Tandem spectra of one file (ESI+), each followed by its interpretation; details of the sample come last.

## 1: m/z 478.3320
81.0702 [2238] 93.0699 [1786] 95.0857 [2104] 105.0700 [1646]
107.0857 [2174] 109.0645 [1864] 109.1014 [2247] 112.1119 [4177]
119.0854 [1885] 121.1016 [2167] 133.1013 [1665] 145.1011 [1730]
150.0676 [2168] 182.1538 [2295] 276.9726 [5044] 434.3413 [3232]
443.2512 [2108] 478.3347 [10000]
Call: Precursor loses CO2 to 434.3413. Low-mass fragments fit 145.1011 C11H13+, 133.1013 C10H13+, 121.1016 C9H13+, 119.0854 C9H11+, 112.1119 C7H14N+, 109.1014 C8H13+, 109.0645 C7H9O+, 107.0857 C8H11+, 105.0700 C8H9+, 95.0857 C7H11+, 93.0699 C7H9+, 81.0702 C6H9+. No formula scored well. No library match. RT 8.7 min.

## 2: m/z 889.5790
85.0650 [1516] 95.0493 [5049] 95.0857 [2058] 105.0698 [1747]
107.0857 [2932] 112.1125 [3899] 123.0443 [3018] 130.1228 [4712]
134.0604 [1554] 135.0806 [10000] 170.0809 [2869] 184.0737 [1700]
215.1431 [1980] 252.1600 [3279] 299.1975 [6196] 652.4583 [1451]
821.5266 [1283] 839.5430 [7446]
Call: Low-mass fragments fit 170.0809 C8H12NO3+, 135.0806 C9H11O+, 130.1228 C7H16NO+, 123.0443 C7H7O2+, 112.1125 C7H14N+, 107.0857 C8H11+, 105.0698 C8H9+, 95.0857 C7H11+, 95.0493 C6H7O+, 85.0650 C5H9O+. No formula scored well. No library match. RT 8.5 min.

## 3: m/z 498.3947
81.0701 [284] 87.0442 [778](C4H7O2+) 93.0701 [419](C7H9+) 95.0857 [463](C7H11+)
104.1071 [2041](C5H14NO+) 105.0701 [283] 107.0854 [376] 109.1013 [308]
121.1012 [318] 123.0809 [302] 133.1013 [459](C10H13+) 135.0809 [354]
145.0862 [10000](C7H13O3+) 149.0963 [276] 173.1315 [357] 184.0729 [401]
203.1280 [289] 498.3979 [4521](C32H52NO3+ (precursor))
Call: Tentative composition C32H52NO3+. Confidence 0.58. RT 9.7 min.
Chance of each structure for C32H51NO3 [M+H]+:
  C=C(C)C1CCC2(COC(C)=O)CCC3(C)C(CCC4C5(C)CCC(=NO)C(C)(C)C5CCC43C)C12 (0.15)
  C=C(C)C1CCC2(C=NO)CCC3(C)C(CCC4C5(C)CCC(OC(C)=O)C(C)(C)C5CCC43C)C12 (0.06)
  none of these (0.79)

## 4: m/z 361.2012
81.0702 [1017](C6H9+) 93.0701 [1023](C7H9+) 94.0652 [1744] 95.0857 [1199](C7H11+)
107.0858 [1226](C8H11+) 109.1016 [944](C8H13+) 119.0857 [925](C9H11+) 127.0391 [6153](C6H7O3+)
137.0710 [1221] 145.1017 [1054](C11H13+) 159.1171 [1133](C12H15+) 249.1965 [10000]
269.1541 [1917](C18H21O2+ (loss of C3H8O3)) 273.1127 [978](C16H17O4+ (loss of C5H12O)) 311.1644 [1186](C20H23O3+ (loss of CH6O2)) 329.1753 [2689](C20H25O4+ (loss of CH4O))
343.1913 [1851](C21H27O4+ (loss of H2O)) 361.2012 [7539](C21H29O5+ (precursor))
Call: Composition C21H29O5+; not identified further. Confidence 1.00. RT 8.9 min.

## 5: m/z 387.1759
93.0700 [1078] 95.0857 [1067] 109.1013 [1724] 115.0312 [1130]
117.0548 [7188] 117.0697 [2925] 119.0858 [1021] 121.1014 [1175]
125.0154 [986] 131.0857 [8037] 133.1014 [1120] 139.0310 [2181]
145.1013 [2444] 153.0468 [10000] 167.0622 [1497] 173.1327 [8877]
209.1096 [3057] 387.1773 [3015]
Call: Low-mass fragments fit 173.1327 C13H17+, 145.1013 C11H13+, 133.1014 C10H13+, 131.0857 C10H11+, 121.1014 C9H13+, 119.0858 C9H11+, 117.0697 C9H9+, 117.0548 C5H9O3+, 109.1013 C8H13+, 95.0857 C7H11+, 93.0700 C7H9+. Ranked ion formulas (unconfirmed): C20H32ClO3S+ 0.11. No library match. RT 8.1 min.

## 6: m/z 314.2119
81.0702 [2098](C6H9+) 91.0542 [1859](C7H7+) 93.0700 [2563](C7H9+) 95.0492 [2252](C6H7O+)
95.0855 [1704](C7H11+) 105.0698 [2050](C8H9+) 119.0856 [2030](C9H11+) 131.0855 [1780](C10H11+)
133.0648 [2126](C9H9O+) 145.1015 [2006](C11H13+) 159.1169 [1827](C12H15+) 219.1389 [2325](C14H19O2+ (loss of C6H9N))
246.1492 [7368](C15H20NO2+ (loss of C5H8)) 247.1327 [2399] 265.1435 [2175] 279.1594 [1853]
297.1700 [1705] 314.2117 [10000](C20H28NO2+ (precursor))
Call: Tentative composition C20H28NO2+. Confidence 0.81. RT 8.5 min.

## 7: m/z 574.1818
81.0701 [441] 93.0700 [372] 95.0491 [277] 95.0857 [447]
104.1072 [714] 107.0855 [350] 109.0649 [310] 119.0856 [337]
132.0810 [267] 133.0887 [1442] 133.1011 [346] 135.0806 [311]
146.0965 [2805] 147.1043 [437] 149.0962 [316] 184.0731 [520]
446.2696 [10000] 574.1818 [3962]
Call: Low-mass fragments fit 146.0965 C10H12N+, 104.1072 C5H14NO+. No formula scored well. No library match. RT 9.2 min.

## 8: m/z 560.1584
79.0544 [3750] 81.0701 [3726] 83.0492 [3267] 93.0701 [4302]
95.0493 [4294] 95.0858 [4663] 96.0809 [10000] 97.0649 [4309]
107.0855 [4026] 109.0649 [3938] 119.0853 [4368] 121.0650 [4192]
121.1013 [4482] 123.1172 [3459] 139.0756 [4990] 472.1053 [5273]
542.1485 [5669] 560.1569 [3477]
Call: Precursor loses H2O to 542.1485. Ranked ion formulas (unconfirmed): C27H30NO10S+ 0.64. Under C27H30NO10S+: peaks explained: 542.1485 C27H28NO9S+, 472.1053 C23H22NO8S+, 139.0756 C8H11O2+, 123.1172 C9H15+, 121.1013 C9H13+, 121.0650 C8H9O+, 119.0853 C9H11+, 109.0649 C7H9O+, 107.0855 C8H11+, 97.0649 C6H9O+, 96.0809 C6H10N+, 95.0858 C7H11+, 95.0493 C6H7O+, 93.0701 C7H9+, 83.0492 C5H7O+, 81.0701 C6H9+, 79.0544 C6H7+. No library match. RT 9.3 min.

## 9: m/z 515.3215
81.0701 [1153](C6H9+) 83.0494 [834](C5H7O+) 93.0701 [1438](C7H9+) 95.0492 [1805](C6H7O+)
107.0857 [1520](C8H11+) 109.0649 [1261](C7H9O+) 109.1013 [10000](C8H13+) 121.1013 [1051](C9H13+)
123.1168 [1194](C9H15+) 135.0807 [977](C9H11O+) 145.1012 [1089](C11H13+) 151.1120 [1055](C10H15O+)
155.0704 [1431](C8H11O3+) 159.1170 [958](C12H15+) 193.1589 [1161](C13H21O+) 229.1224 [1038](C15H17O2+)
285.1852 [1027] 303.1960 [1030]
Call: Tentative composition C27H47O9+. This ion alone may not settle the call. Confidence 0.88. RT 9.5 min.

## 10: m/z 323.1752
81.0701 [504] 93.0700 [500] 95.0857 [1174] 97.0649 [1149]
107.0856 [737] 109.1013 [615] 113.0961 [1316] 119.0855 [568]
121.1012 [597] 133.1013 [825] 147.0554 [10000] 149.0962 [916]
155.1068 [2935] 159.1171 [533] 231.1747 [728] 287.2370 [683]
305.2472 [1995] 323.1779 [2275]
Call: Low-mass fragments fit 159.1171 C12H15+, 155.1068 C9H15O2+, 149.0962 C10H13O+, 133.1013 C10H13+, 121.1012 C9H13+, 119.0855 C9H11+, 113.0961 C7H13O+, 109.1013 C8H13+, 107.0856 C8H11+, 97.0649 C6H9O+, 95.0857 C7H11+, 93.0700 C7H9+, 81.0701 C6H9+. Ranked ion formulas (unconfirmed): C20H23N2O2+ 0.24. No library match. RT 9.1 min.

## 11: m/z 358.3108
84.0810 [10000](C5H10N+) 95.0855 [511](C7H11+) 107.0857 [535](C8H11+) 119.0855 [520](C9H11+)
121.1012 [484](C9H13+) 133.1013 [410](C10H13+) 175.1121 [407](C12H15O+) 245.1538 [464]
263.1661 [560] 286.2526 [1709](C20H32N+ (loss of C4H8O)) 287.2011 [676] 291.1594 [932]
305.2116 [1191] 309.1700 [578] 322.2299 [3679] 323.1829 [742]
323.2229 [461] 358.3109 [9058](C24H40NO+ (precursor))
Call: Tentative composition C24H40NO+. Confidence 0.72. RT 8.7 min.

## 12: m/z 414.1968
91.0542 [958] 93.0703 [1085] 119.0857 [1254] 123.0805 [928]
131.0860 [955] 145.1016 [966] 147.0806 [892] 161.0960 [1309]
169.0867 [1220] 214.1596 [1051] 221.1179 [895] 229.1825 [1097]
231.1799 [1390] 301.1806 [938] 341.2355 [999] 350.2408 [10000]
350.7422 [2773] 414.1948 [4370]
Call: Low-mass fragments fit 161.0960 C11H13O+, 145.1016 C11H13+, 131.0860 C10H11+, 123.0805 C8H11O+, 119.0857 C9H11+, 93.0703 C7H9+, 91.0542 C7H7+. No formula scored well. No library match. RT 9.0 min.

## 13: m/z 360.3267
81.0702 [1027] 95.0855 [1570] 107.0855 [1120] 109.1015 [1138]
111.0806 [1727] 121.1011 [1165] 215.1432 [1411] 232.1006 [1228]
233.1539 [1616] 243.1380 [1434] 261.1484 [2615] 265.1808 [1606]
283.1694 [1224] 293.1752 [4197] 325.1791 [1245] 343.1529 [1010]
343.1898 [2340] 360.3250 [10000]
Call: Tentative composition C24H42NO+. This spectrum alone may not be enough to confirm it. Much of the strong signal is not assigned to this ion. RT 9.3 min.

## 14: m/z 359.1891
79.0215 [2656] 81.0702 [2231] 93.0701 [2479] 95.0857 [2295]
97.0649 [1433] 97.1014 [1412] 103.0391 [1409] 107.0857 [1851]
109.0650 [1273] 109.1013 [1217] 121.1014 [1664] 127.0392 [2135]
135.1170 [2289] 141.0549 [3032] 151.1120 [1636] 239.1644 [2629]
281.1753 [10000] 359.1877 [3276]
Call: Ranked ion formulas (unconfirmed): C18H31O5S+ 0.57. Under C18H31O5S+: main product ions: 281.1753 C16H25O4+, 239.1644 C14H23O3+, 151.1120 C10H15O+, 141.0549 C7H9O3+, 135.1170 C10H15+, 127.0392 C6H7O3+, 121.1014 C9H13+, 109.1013 C8H13+, 109.0650 C7H9O+, 107.0857 C8H11+, 103.0391 C4H7O3+, 97.1014 C7H13+, 97.0649 C6H9O+, 95.0857 C7H11+, 93.0701 C7H9+, 81.0702 C6H9+, 79.0215 C2H7OS+. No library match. RT 8.2 min.

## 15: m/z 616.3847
81.0701 [295](C6H9+) 83.0494 [383](C5H7O+) 91.0544 [275](C7H7+) 93.0699 [456](C7H9+)
95.0856 [295](C7H11+) 96.0444 [1171](C5H6NO+) 104.1070 [244](C5H14NO+) 105.0700 [474](C8H9+)
107.0856 [291](C8H11+) 119.0857 [365](C9H11+) 121.1013 [235](C9H13+) 131.0855 [324](C10H11+)
133.1013 [295](C10H13+) 145.1011 [309](C11H13+) 172.0606 [1053](C7H10NO4+) 236.1496 [455](C10H22NO5+)
488.3615 [280] 616.3852 [10000](C35H54NO8+ (precursor))
Call: Tentative composition C35H54NO8+. Confidence 0.86. RT 9.4 min.

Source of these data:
Source given for the study: Ocean Environmental Samples
Acquired on: Q Exactive
Method: Q Exactive LC-MS
Dataset: 220420 PlumesBlooms EnvMetabOrbi
Repository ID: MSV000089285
